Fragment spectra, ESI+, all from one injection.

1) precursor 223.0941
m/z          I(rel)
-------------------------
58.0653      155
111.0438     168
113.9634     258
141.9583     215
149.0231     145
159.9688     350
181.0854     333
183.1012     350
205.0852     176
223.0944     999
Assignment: Tentative composition C10H16NaO4+. A better scan would help confirm this. Retention time: 3.2 min.

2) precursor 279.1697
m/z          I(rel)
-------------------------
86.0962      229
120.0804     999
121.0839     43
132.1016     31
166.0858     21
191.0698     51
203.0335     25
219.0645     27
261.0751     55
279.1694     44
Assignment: [M+H]+ of C15H22N2O3; a weak lead is H-Phe-Leu-OH, CC(C)CC(NC(=O)C(N)Cc1ccccc1)C(=O)O or something close to it. Retention time: 3.0 min.
Assigned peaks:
86.0962 C5H12N+
120.0804 C8H10N+
191.0698 C11H11O3+ (C4H12N2 lost)
279.1694 C15H23N2O3+ (precursor)

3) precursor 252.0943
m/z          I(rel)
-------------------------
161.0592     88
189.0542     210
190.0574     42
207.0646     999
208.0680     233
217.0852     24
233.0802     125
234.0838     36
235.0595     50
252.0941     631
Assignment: [M+H]+ of C13H14O5; best candidate, uncertain: Citrinin, CC1=C2C(=COC(C)C2C)C(=O)C(C(=O)O)=C1O. The selected precursor is its M+1 isotope peak. Retention time: 3.0 min.

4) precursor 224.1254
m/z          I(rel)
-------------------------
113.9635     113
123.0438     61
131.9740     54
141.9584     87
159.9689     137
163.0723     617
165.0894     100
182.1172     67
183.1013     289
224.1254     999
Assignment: No annotation. Retention time: 3.3 min.

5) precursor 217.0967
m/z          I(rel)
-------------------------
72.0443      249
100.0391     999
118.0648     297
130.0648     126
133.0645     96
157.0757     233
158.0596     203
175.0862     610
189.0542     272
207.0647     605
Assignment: [M+H]+ of C12H12N2O2, probably N-Acetyl-beta-oxotryptamine, CC(=O)NCC(=O)c1c[nH]c2ccccc12. Likely class: Indoles and derivatives. Retention time: 3.0 min.
Assigned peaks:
72.0443 C3H6NO+
100.0391 C4H6NO2+ (*C(=O)CNC(C)=O)
118.0648 C8H8N+ (*c1c[nH]c2ccccc12)
130.0648 C9H8N+ indolylmethyl (quinolinium)
133.0645 C9H9O+ (C3H4N2O lost)
157.0757 C10H9N2+ (C2H4O2 lost)
158.0596 C10H8NO+ (*CC(=O)c1c[nH]c2ccccc12)
175.0862 C10H11N2O+ (C2H2O lost)
Ranked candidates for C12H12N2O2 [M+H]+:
N-Acetyl-beta-oxotryptamine, CC(=O)NCC(=O)c1c[nH]c2ccccc12 70%
N-[(1S)-1-(1H-indol-3-yl)-2-oxoethyl]acetamide, CC(=O)NC(C=O)c1c[nH]c2ccccc12 4%
something else 26%

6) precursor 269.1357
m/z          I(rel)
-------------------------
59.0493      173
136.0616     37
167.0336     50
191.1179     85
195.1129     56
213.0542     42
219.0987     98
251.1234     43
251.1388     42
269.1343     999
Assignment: Fragments with one fitting formula: 136.0616 C5H6N5+, 59.0493 C3H7O+. Commonly read as 136.0616 (protonated adenine), though other structures fit. Retention time: 3.0 min.

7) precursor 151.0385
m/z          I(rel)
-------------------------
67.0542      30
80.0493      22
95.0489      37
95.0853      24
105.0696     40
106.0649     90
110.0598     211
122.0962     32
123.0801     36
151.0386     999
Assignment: Ion formula C8H7O3+; adduct and structure open. A better scan would help confirm this. Retention time: 3.2 min.

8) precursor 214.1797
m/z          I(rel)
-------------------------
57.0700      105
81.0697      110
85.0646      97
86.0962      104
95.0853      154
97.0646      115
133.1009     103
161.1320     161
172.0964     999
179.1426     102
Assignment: Ion formula C12H24NO2+; adduct and structure open. Retention time: 3.1 min.

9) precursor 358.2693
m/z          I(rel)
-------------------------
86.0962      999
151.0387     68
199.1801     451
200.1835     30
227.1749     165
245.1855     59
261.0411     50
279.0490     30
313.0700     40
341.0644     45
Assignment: C18H36N3O4+; most likely C18H35N3O4 as [M+H]+. No structure assigned. Retention time: 3.4 min.
Assigned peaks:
86.0962 C5H12N+
151.0387 C8H7O3+
199.1801 C11H23N2O+
227.1749 C12H23N2O2+
245.1855 C12H25N2O3+
Ranked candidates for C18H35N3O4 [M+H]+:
Leu-leu-leu, CC(C)CC(N)C(=O)NC(CC(C)C)C(=O)NC(CC(C)C)C(=O)O 15%
Ile-Ile-Ile, CCC(C)C(N)C(=O)NC(C(=O)NC(C(=O)O)C(C)CC)C(C)CC 4%
something else 81%

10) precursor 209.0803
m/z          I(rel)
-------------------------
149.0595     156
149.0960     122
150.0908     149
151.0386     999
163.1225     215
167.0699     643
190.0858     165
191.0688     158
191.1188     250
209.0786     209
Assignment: Losses from the precursor: H2O to 191.0688, C2H2O to 167.0699, C2H4O2 to 149.0595. Tentative formulas, best first: C11H13O4+ (43% of fragment height). Assuming C11H13O4+: peaks explained: 191.0688 C11H11O3+, 167.0699 C9H11O3+, 151.0386 C8H7O3+, 149.0595 C9H9O2+. Retention time: 3.1 min.

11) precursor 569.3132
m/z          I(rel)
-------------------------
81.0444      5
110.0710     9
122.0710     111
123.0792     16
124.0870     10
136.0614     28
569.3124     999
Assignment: Tentative composition C24H50NaO13+. This ion alone may not settle the call. Retention time: 3.2 min.

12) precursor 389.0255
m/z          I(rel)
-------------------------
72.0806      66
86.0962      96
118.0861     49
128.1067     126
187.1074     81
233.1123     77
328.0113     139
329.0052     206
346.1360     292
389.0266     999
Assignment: Losses from the precursor: C2H4O2 to 329.0052. Fragments with one fitting formula: 128.1067 C7H14NO+, 118.0861 C5H12NO2+, 86.0962 C5H12N+, 72.0806 C4H10N+. Commonly read as 86.0962 (leucine or isoleucine immonium), though other structures fit. Retention time: 3.1 min.

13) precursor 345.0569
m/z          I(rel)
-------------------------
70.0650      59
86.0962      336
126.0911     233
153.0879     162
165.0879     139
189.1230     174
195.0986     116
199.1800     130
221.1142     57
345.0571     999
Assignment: Fragments with one fitting formula: 126.0911 C7H12NO+, 86.0962 C5H12N+, 70.0650 C4H8N+. Commonly read as 86.0962 (leucine or isoleucine immonium), 70.0650 (proline immonium), though other structures fit. Retention time: 2.9 min.

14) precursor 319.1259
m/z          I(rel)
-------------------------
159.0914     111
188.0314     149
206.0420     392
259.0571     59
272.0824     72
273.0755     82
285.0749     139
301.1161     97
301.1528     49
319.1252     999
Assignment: C14H20N2NaO5+; most likely C14H20N2O5 as [M+Na]+. No structure assigned. A better scan would help confirm this. Retention time: 3.2 min.
Assigned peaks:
159.0914 C10H11N2+
188.0314 C8H7NNaO3+
206.0420 C8H9NNaO4+
259.0571 C12H12NaO5+ (C2H8N2 lost)
301.1161 C14H18N2NaO4+ (H2O lost)
319.1252 C14H20N2NaO5+ (precursor)

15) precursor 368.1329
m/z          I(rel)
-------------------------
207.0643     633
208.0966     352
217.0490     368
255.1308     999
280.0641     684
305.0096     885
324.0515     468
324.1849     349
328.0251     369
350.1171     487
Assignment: Tentative composition C17H22NO8+. A better scan would help confirm this. Retention time: 3.0 min.

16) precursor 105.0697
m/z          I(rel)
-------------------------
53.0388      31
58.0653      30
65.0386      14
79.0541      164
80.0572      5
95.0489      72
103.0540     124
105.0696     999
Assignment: Ion formula C8H9+; adduct and structure open. Retention time: 3.2 min.

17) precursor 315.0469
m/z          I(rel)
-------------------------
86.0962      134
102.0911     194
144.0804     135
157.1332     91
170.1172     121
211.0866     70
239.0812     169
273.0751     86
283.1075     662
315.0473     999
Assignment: Fragments with one fitting formula: 102.0911 C5H12NO+, 86.0962 C5H12N+. Commonly read as 86.0962 (leucine or isoleucine immonium), though other structures fit. Retention time: 3.0 min.

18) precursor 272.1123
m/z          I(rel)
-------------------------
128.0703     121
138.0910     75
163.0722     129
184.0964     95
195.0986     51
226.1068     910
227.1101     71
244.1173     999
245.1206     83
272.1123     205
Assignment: Tentative composition C12H18NO6+. A better scan would help confirm this. Retention time: 3.0 min.
Assigned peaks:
128.0703 C6H10NO2+
138.0910 C8H12NO+
184.0964 C9H14NO3+ (C3H4O3 lost)
226.1068 C11H16NO4+ (CH2O2 lost)
244.1173 C11H18NO5+ (CO lost)
272.1123 C12H18NO6+ (precursor)

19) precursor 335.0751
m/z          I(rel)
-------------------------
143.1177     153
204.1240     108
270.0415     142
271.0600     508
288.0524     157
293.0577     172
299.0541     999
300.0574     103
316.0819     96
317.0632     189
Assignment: C16H15O8+; most likely C16H14O8 as [M+H]+. No structure assigned. Retention time: 3.2 min.
Assigned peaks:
271.0600 C15H11O5+ (CH2O2 + H2O lost)
299.0541 C16H11O6+ (2 H2O lost)

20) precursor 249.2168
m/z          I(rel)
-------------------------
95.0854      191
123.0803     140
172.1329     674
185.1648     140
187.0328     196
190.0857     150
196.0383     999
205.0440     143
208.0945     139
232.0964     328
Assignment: Unassigned. Retention time: 3.3 min.

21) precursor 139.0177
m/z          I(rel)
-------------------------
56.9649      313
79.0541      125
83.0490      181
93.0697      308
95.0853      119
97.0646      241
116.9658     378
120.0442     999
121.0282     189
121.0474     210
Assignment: Unknown. Retention time: 3.3 min.

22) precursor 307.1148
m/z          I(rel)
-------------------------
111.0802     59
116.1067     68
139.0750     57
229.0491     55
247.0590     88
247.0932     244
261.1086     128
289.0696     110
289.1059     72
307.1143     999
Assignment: C14H20NaO6+; most likely C14H20O6 as [M+Na]+. No structure assigned. Retention time: 3.1 min.

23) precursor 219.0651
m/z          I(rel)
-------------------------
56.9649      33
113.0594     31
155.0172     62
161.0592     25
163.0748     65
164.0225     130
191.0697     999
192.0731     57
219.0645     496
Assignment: Tentative composition C12H11O4+. A better scan would help confirm this. Retention time: 3.1 min.
Assigned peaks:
163.0748 C10H11O2+ (C2O2 lost)
191.0697 C11H11O3+ (CO lost)
219.0645 C12H11O4+ (precursor)

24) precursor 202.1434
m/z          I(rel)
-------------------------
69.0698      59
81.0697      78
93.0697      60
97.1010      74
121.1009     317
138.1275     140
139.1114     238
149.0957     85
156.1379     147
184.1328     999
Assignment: [M+H]+ of C10H19NO3; best candidate, uncertain: 10-amino-10-oxodecanoic acid, NC(=O)CCCCCCCCC(=O)O. Likely class: Fatty Acyls. Retention time: 3.3 min.
Assigned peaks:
69.0698 C5H9+
81.0697 C6H9+
93.0697 C7H9+
97.1010 C7H13+
138.1275 C9H16N+ (CH2O2 + H2O lost)
139.1114 C9H15O+ (CH5NO2 lost)
149.0957 C10H13O+ (2 H2O + NH3 lost)
156.1379 C9H18NO+ (CH2O2 lost)
184.1328 C10H18NO2+ (H2O lost)
Ranked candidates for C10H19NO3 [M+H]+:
10-amino-10-oxodecanoic acid, NC(=O)CCCCCCCCC(=O)O 62%
8-amino-3,6-dimethyl-8-oxooctanoic acid, CC(CCC(C)CC(=O)O)CC(N)=O 8%
something else 30%

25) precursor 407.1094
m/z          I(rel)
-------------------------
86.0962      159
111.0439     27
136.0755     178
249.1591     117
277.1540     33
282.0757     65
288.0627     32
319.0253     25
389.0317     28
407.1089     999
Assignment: Fragments with one fitting formula: 136.0755 C8H10NO+, 111.0439 C6H7O2+, 86.0962 C5H12N+. Commonly read as 136.0755 (tyrosine immonium), 86.0962 (leucine or isoleucine immonium), though other structures fit. Retention time: 3.3 min.

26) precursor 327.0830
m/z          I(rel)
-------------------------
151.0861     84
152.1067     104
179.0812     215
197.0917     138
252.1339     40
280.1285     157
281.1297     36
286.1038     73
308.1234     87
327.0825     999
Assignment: Fragments with one fitting formula: 152.1067 C9H14NO+, 151.0861 C8H11N2O+. Retention time: 3.4 min.

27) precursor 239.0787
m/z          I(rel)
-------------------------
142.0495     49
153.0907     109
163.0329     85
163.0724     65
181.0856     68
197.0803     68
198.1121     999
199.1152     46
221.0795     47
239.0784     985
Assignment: Ion formula C12H12N2NaO2+; adduct and structure open. This ion alone may not settle the call. Much of the strong signal is not assigned to this ion. Retention time: 3.0 min.

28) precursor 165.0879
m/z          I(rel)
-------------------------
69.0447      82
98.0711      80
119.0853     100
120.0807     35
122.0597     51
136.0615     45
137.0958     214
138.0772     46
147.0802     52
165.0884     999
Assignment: Ion formula C6H9N6+; adduct and structure open. A better scan would help confirm this. Retention time: 3.1 min.

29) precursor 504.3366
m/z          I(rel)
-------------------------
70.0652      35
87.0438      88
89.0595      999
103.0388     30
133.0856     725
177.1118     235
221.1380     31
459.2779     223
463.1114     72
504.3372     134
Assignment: [M+NH4]+ of C22H46O11; best candidate, uncertain: CCOCCOCCOCCOCCOCCOCCOCCOCCOCCOCCO. Likely class: Organooxygen compounds. Retention time: 3.0 min.
Assigned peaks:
87.0438 C4H7O2+
89.0595 C4H9O2+
133.0856 C6H13O3+
177.1118 C8H17O4+
459.2779 C20H43O11+ (C2H7N lost)
504.3372 C22H50NO11+ (precursor)
Ranked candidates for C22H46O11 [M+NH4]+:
CCOCCOCCOCCOCCOCCOCCOCCOCCOCCOCCO 63%
OCCOCCOCCOCCOCCCCOCCOCCOCCOCCOCCO 3%
something else 34%

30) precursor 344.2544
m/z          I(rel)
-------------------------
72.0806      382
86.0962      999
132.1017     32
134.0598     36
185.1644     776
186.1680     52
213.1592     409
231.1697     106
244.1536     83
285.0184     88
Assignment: [M+H]+ of C17H33N3O4; a weak lead is Val-Leu-Ile, CCC(C)C(NC(=O)C(CC(C)C)NC(=O)C(N)C(C)C)C(=O)O or something close to it. Likely class: Polypeptides. Retention time: 3.2 min.
Assigned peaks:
72.0806 C4H10N+
86.0962 C5H12N+
185.1644 C10H21N2O+
213.1592 C11H21N2O2+
231.1697 C11H23N2O3+
244.1536 C12H22NO4+
Ranked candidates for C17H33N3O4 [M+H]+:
Val-Ile-Ile, CCC(C)C(NC(=O)C(NC(=O)C(N)C(C)C)C(C)CC)C(=O)O 6%
Val-Ile-Leu, CCC(C)C(NC(=O)C(N)C(C)C)C(=O)NC(CC(C)C)C(=O)O 4%
Val-Leu-Ile, CCC(C)C(NC(=O)C(CC(C)C)NC(=O)C(N)C(C)C)C(=O)O 3%
something else 87%

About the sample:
Source: Alternaria
Mass spectrometer: Q Exactive
Sample: material: fungal culture extract; time: 3 weeks; method: C18 reverse phase, positive ESI, Q Exactive; extract: ethyl acetate
Study: Chemical and Genetic Fungal Diversity
Repository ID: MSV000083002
